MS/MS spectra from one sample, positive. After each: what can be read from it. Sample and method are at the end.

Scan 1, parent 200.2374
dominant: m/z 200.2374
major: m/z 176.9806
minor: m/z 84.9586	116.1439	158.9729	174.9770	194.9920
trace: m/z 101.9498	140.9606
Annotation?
Ion formula probably C13H30N+. tR 4.7 min.

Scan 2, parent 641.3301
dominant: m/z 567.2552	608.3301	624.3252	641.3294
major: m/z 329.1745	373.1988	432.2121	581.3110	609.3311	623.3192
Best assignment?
Precursor loses H2O to 623.3192, C2H4O2 to 581.3110. Main product ions: 623.3192 C34H48NaO9+, 567.2552 C30H40NaO9+. Ion formula probably C34H50NaO10+. Confidence 0.54. tR 6.0 min.

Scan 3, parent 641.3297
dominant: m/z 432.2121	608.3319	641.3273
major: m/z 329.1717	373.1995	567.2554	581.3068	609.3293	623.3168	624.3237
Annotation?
Precursor loses H2O to 623.3168, C2H4O2 to 581.3068. Ion formula probably C34H50NaO10+. Confidence 0.54. tR 6.0 min.

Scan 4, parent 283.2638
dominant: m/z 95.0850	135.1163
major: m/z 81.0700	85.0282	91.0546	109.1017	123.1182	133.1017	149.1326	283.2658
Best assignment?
Fragment formulas: 135.1163 C10H15+, 95.0850 C7H11+, 85.0282 C4H5O2+. Ion C18H35O2+, likely [M+H]+ of C18H34O2; structure open. Confidence 0.86. tR 6.2 min.

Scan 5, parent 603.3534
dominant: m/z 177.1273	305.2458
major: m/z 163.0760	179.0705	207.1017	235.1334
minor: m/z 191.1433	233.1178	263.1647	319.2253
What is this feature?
Ion formula probably C34H51O9+. This spectrum alone may not be enough to confirm it. Confidence 0.66. tR 6.2 min.

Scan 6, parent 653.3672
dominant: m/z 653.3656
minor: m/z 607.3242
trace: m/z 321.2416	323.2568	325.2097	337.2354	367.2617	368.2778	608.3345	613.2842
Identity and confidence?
Precursor loses C2H6O to 607.3242. Main product ions: 607.3242 C34H48NaO8+, 325.2097 C20H30NaO2+. Ion formula probably C36H54NaO9+. Confidence 0.60. tR 6.3 min.

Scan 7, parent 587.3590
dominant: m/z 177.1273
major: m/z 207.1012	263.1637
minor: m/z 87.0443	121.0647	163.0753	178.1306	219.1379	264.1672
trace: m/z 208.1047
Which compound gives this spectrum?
Fragment formulas: 263.1637 C16H23O3+, 207.1012 C12H15O3+, 177.1273 C12H17O+, 163.0753 C10H11O2+. Ion C34H51O8+, likely [M+H]+ of C34H50O8; structure open. Confidence 0.95. tR 6.3 min.
Candidates for C34H50O8 [M+H]+, with the chance of each: Cc1cc(CCC(=O)OCCOCCOCCOC(=O)CCc2cc(C)c(O)c(C(C)(C)C)c2)cc(C(C)(C)C)c1O 30% | other 70%

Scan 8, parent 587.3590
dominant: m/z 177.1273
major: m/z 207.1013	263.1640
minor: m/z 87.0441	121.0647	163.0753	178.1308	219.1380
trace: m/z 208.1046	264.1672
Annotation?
Assigned ions: 263.1640 C16H23O3+, 207.1013 C12H15O3+, 177.1273 C12H17O+. Ion C34H51O8+, likely [M+H]+ of C34H50O8; structure open. Class: Benzene and substituted derivatives. Confidence 0.96. tR 6.4 min.
Candidates for C34H50O8 [M+H]+, with the chance of each: Cc1cc(CCC(=O)OCCOCCOCCOC(=O)CCc2cc(C)c(O)c(C(C)(C)C)c2)cc(C(C)(C)C)c1O 30% | other 70%

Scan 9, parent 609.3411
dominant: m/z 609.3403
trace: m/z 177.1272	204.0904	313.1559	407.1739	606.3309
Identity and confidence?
Likely Cc1cc(CCC(=O)OCCOCCOCCOC(=O)CCc2cc(C)c(O)c(C(C)(C)C)c2)cc(C(C)(C)C)c1O (C34H50O8, [M+Na]+). This ion alone may not settle the call. Confidence 0.86. tR 6.4 min.

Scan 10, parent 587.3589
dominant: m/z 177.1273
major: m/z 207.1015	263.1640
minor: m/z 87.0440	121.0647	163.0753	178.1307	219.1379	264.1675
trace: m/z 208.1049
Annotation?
Assigned ions: 263.1640 C16H23O3+, 207.1015 C12H15O3+, 177.1273 C12H17O+, 121.0647 C8H9O+. Ion C34H51O8+, likely [M+H]+ of C34H50O8; structure open. Confidence 0.96. tR 6.4 min.
Candidates for C34H50O8 [M+H]+, with the chance of each: Cc1cc(CCC(=O)OCCOCCOCCOC(=O)CCc2cc(C)c(O)c(C(C)(C)C)c2)cc(C(C)(C)C)c1O 30% | other 70%

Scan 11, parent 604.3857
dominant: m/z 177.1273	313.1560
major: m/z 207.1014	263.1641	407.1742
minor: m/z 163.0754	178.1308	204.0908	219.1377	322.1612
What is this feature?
Assigned ions: 313.1560 C23H21O+, 263.1641 C16H23O3+, 219.1377 C14H19O2+, 207.1014 C12H15O3+, 177.1273 C12H17O+, 163.0754 C10H11O2+. Likely Cc1cc(CCC(=O)OCCOCCOCCOC(=O)CCc2cc(C)c(O)c(C(C)(C)C)c2)cc(C(C)(C)C)c1O (C34H50O8, [M+NH4]+). Class: Benzene and substituted derivatives. Confidence 0.79. tR 6.5 min.
Candidates for C34H50O8 [M+NH4]+, with the chance of each: Cc1cc(CCC(=O)OCCOCCOCCOC(=O)CCc2cc(C)c(O)c(C(C)(C)C)c2)cc(C(C)(C)C)c1O 79% | other 21%

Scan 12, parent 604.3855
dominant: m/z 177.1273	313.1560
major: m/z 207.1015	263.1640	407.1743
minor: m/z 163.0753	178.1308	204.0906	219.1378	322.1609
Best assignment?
Fragments: 313.1560 C23H21O+, 263.1640 C16H23O3+, 219.1378 C14H19O2+, 207.1015 C12H15O3+, 177.1273 C12H17O+, 163.0753 C10H11O2+. Likely Cc1cc(CCC(=O)OCCOCCOCCOC(=O)CCc2cc(C)c(O)c(C(C)(C)C)c2)cc(C(C)(C)C)c1O (C34H50O8, [M+NH4]+). Confidence 0.79. tR 6.5 min.
Candidates for C34H50O8 [M+NH4]+, with the chance of each: Cc1cc(CCC(=O)OCCOCCOCCOC(=O)CCc2cc(C)c(O)c(C(C)(C)C)c2)cc(C(C)(C)C)c1O 79% | other 21%

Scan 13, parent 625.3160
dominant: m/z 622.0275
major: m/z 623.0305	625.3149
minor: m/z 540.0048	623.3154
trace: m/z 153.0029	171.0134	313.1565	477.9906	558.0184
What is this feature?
Ion formula probably C34H50KO8+. This ion alone may not settle the call. Some main peaks are unassigned, so the spectrum may be mixed. tR 6.7 min.

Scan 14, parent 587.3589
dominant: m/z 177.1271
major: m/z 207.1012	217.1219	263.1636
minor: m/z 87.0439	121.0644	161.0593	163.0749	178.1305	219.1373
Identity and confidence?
Main product ions: 263.1636 C16H23O3+, 217.1219 C14H17O2+, 207.1012 C12H15O3+, 177.1271 C12H17O+, 161.0593 C10H9O2+, 121.0644 C8H9O+. Likely Cc1cc(CCC(=O)OCCOCCOCCOC(=O)CCc2cc(C)c(O)c(C(C)(C)C)c2)cc(C(C)(C)C)c1O or a close isomer (C34H50O8, [M+H]+). Confidence 0.89. tR 6.7 min.
Candidates for C34H50O8 [M+H]+, with the chance of each: Cc1cc(CCC(=O)OCCOCCOCCOC(=O)CCc2cc(C)c(O)c(C(C)(C)C)c2)cc(C(C)(C)C)c1O 40% | CCC(C)c1cc(CCC(=O)OCCOCCOCCOC(=O)CCc2cc(C)c(O)c(C(C)CC)c2)cc(C)c1O 4% | Cc1cc(O)c(C(C)(C)C)cc1CCC(=O)OCCOCCOCCOC(=O)CCc1cc(C)c(O)c(C(C)(C)C)c1 4% | Cc1cc(CCC(=O)OCCOCCOCCOC(=O)CCc2cc(C)c(O)cc2C(C)(C)C)c(C(C)(C)C)cc1O 4% | Cc1c(CCC(=O)OCCOCCOCCOC(=O)CCc2ccc(O)c(C(C)(C)C)c2C)ccc(O)c1C(C)(C)C 3% | other 45%

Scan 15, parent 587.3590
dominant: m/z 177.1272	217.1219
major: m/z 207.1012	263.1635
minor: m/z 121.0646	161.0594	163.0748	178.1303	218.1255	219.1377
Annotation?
Fragments: 217.1219 C14H17O2+, 177.1272 C12H17O+. Likely Cc1cc(CCC(=O)OCCOCCOCCOC(=O)CCc2cc(C)c(O)c(C(C)(C)C)c2)cc(C(C)(C)C)c1O or a close isomer (C34H50O8, [M+H]+). Confidence 0.89. tR 6.7 min.
Candidates for C34H50O8 [M+H]+, with the chance of each: Cc1cc(CCC(=O)OCCOCCOCCOC(=O)CCc2cc(C)c(O)c(C(C)(C)C)c2)cc(C(C)(C)C)c1O 40% | CCC(C)c1cc(CCC(=O)OCCOCCOCCOC(=O)CCc2cc(C)c(O)c(C(C)CC)c2)cc(C)c1O 4% | Cc1cc(O)c(C(C)(C)C)cc1CCC(=O)OCCOCCOCCOC(=O)CCc1cc(C)c(O)c(C(C)(C)C)c1 4% | Cc1cc(CCC(=O)OCCOCCOCCOC(=O)CCc2cc(C)c(O)cc2C(C)(C)C)c(C(C)(C)C)cc1O 4% | Cc1c(CCC(=O)OCCOCCOCCOC(=O)CCc2ccc(O)c(C(C)(C)C)c2C)ccc(O)c1C(C)(C)C 3% | other 45%

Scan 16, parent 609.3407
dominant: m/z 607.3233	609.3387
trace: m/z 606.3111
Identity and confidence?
Ion formula C34H50NaO8+; adduct and structure open. This ion alone may not settle the call. tR 6.8 min.

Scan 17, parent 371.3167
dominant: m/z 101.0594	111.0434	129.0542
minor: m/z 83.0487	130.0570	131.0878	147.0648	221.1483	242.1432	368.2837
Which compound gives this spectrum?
Fragments: 129.0542 C6H9O3+, 111.0434 C6H7O2+, 101.0594 C5H9O2+. Tentatively Dioctyl adipate, CCCCCCCCOC(=O)CCCCC(=O)OCCCCCCCC or a related isomer (C22H42O4, [M+H]+). Confidence 0.51. tR 7.2 min.
Candidates for C22H42O4 [M+H]+, with the chance of each: Di(2-ethylhexyl) adipate, CCCCC(CC)COC(=O)CCCCC(=O)OCC(CC)CCCC 30% | Dioctyl adipate, CCCCCCCCOC(=O)CCCCC(=O)OCCCCCCCC 10% | other 60%

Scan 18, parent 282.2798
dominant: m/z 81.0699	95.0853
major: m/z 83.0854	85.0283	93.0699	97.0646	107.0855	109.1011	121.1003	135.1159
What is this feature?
Assigned ions: 95.0853 C7H11+, 81.0699 C6H9+. Ion formula C18H36NO+; adduct and structure open. Confidence 1.00. tR 7.2 min.

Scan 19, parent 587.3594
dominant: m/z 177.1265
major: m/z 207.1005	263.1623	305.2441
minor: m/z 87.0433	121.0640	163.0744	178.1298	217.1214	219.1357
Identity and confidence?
Peaks explained: 305.2441 C20H33O2+, 263.1623 C16H23O3+, 207.1005 C12H15O3+, 177.1265 C12H17O+, 163.0744 C10H11O2+, 121.0640 C8H9O+. Likely Cc1cc(CCC(=O)OCCOCCOCCOC(=O)CCc2cc(C)c(O)c(C(C)(C)C)c2)cc(C(C)(C)C)c1O (C34H50O8, [M+H]+). Class: Benzene and substituted derivatives. Confidence 0.74. tR 7.5 min.
Candidates for C34H50O8 [M+H]+, with the chance of each: Cc1cc(CCC(=O)OCCOCCOCCOC(=O)CCc2cc(C)c(O)c(C(C)(C)C)c2)cc(C(C)(C)C)c1O 74% | other 26%

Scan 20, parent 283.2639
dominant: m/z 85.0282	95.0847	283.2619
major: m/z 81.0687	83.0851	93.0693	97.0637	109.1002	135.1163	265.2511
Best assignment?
Precursor loses H2O to 265.2511. Assigned ions: 95.0847 C7H11+, 85.0282 C4H5O2+. Ion C18H35O2+, likely [M+H]+ of C18H34O2; structure open. Confidence 0.84. tR 7.6 min.
Candidates for C18H34O2 [M+H]+, with the chance of each: octadecane-2,4-dione, CCCCCCCCCCCCCCC(=O)CC(C)=O 43% | 6,10,14-trimethylpentadecane-2,4-dione, CC(=O)CC(=O)CC(C)CCCC(C)CCCC(C)C 6% | 6,10,13-trimethylpentadecane-2,4-dione, CCC(C)CCC(C)CCCC(C)CC(=O)CC(C)=O 3% | other 48%

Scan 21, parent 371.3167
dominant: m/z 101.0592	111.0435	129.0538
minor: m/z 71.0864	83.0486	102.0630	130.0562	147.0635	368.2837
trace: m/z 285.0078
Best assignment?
Tentatively Dioctyl adipate, CCCCCCCCOC(=O)CCCCC(=O)OCCCCCCCC or a related isomer (C22H42O4, [M+H]+). Confidence 0.51. tR 7.8 min.
Candidates for C22H42O4 [M+H]+, with the chance of each: Di(2-ethylhexyl) adipate, CCCCC(CC)COC(=O)CCCCC(=O)OCC(CC)CCCC 30% | Dioctyl adipate, CCCCCCCCOC(=O)CCCCC(=O)OCCCCCCCC 10% | other 60%

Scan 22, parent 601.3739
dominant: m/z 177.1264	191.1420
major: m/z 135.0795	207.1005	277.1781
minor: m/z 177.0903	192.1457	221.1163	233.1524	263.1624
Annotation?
Peaks explained: 277.1781 C17H25O3+, 207.1005 C12H15O3+, 191.1420 C13H19O+, 177.1264 C12H17O+. Tentatively COc1c(C)cc(CCC(=O)OCCOCCOCCOC(=O)CCc2cc(C)c(O)c(C(C)(C)C)c2)cc1C(C)(C)C or a related isomer (C35H52O8, [M+H]+). Class: Benzene and substituted derivatives. Confidence 0.50. tR 7.8 min.

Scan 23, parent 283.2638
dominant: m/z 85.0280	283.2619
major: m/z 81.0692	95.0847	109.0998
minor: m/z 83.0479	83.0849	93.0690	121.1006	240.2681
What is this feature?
Ion C18H35O2+, likely [M+H]+ of C18H34O2; structure open. A better scan would help confirm this. Confidence 0.77. tR 8.0 min.

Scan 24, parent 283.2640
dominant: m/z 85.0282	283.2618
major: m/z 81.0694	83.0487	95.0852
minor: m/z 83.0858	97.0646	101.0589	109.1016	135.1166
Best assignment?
Fragment formulas: 95.0852 C7H11+, 85.0282 C4H5O2+, 83.0487 C5H7O+. Ion C18H35O2+, likely [M+H]+ of C18H34O2; structure open. Confidence 0.84. tR 8.1 min.

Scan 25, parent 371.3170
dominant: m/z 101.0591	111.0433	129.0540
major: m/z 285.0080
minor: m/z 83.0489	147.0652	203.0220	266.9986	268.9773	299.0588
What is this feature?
Peaks explained: 129.0540 C6H9O3+, 111.0433 C6H7O2+, 101.0591 C5H9O2+. Likely Di(2-ethylhexyl) adipate, CCCCC(CC)COC(=O)CCCCC(=O)OCC(CC)CCCC (C22H42O4, [M+H]+). Confidence 0.72. tR 8.3 min.
Candidates for C22H42O4 [M+H]+, with the chance of each: Di(2-ethylhexyl) adipate, CCCCC(CC)COC(=O)CCCCC(=O)OCC(CC)CCCC 72% | Dioctyl adipate, CCCCCCCCOC(=O)CCCCC(=O)OCCCCCCCC 7% | other 21%

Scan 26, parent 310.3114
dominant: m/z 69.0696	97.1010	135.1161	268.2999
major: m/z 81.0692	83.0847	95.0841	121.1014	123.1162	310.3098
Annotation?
Precursor loses C2H2O to 268.2999. Main product ions: 268.2999 C18H38N+, 135.1161 C10H15+, 97.1010 C7H13+, 69.0696 C5H9+. A weak lead: FA 20:1 amide, C20H39NO, [M+H]+. Confidence 0.58. tR 8.4 min.

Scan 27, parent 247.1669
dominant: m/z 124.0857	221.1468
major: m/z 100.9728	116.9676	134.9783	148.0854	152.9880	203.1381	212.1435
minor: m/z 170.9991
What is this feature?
Ion formula probably C12H19N6+. A better scan would help confirm this. Some main peaks are unassigned, so the spectrum may be mixed. tR 8.5 min.

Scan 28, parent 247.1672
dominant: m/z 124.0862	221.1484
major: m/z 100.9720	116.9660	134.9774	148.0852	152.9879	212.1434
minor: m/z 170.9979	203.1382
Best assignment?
Ion formula probably C12H19N6+. A better scan would help confirm this. Some main peaks are unassigned, so the spectrum may be mixed. tR 8.6 min.

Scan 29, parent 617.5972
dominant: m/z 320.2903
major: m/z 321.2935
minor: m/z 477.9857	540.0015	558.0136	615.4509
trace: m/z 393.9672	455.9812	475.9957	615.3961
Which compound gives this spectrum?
Ion formula C38H78N2NaO2+; adduct and structure open. A better scan would help confirm this. Confidence 0.92. tR 8.8 min.

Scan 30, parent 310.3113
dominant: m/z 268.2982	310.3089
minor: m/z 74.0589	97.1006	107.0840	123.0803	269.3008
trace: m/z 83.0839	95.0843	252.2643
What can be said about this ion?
Precursor loses C2H2O to 268.2982. Peaks explained: 268.2982 C18H38N+, 97.1006 C7H13+, 74.0589 C3H8NO+. Ion formula probably C20H40NO+. Confidence 0.68. tR 8.9 min.

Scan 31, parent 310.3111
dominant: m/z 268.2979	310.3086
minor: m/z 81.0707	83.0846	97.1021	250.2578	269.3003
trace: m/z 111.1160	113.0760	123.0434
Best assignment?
Precursor loses C2H2O to 268.2979. Assigned ions: 268.2979 C18H38N+, 111.1160 C8H15+, 97.1021 C7H13+, 83.0846 C6H11+, 81.0707 C6H9+. Ion formula probably C20H40NO+. Confidence 0.78. tR 8.9 min.

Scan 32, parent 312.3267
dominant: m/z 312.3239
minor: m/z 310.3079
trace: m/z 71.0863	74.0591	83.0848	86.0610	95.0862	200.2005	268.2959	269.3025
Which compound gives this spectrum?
Ion formula probably C20H42NO+. A better scan would help confirm this. tR 9.0 min.

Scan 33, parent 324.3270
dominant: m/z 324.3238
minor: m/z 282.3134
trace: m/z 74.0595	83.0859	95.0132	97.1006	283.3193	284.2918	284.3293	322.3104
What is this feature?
Precursor loses C2H2O to 282.3134. Assigned ions: 284.2918 C18H38NO+, 282.3134 C19H40N+, 97.1006 C7H13+, 74.0595 C3H8NO+. Ion formula probably C21H42NO+. Confidence 0.81. tR 9.0 min.

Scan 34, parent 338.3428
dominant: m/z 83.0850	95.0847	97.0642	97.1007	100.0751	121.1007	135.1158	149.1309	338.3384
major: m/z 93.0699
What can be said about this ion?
Main product ions: 149.1309 C11H17+, 135.1158 C10H15+, 121.1007 C9H13+, 97.1007 C7H13+, 95.0847 C7H11+, 83.0850 C6H11+. A weak lead: FA 22:1 amide, C22H43NO, [M+H]+. Confidence 0.50. tR 9.0 min.

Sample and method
Instrument: maXis
Study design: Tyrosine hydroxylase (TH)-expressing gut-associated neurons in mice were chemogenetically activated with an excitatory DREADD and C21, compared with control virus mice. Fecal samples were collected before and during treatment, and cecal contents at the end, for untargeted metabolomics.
Run type: blank
Repository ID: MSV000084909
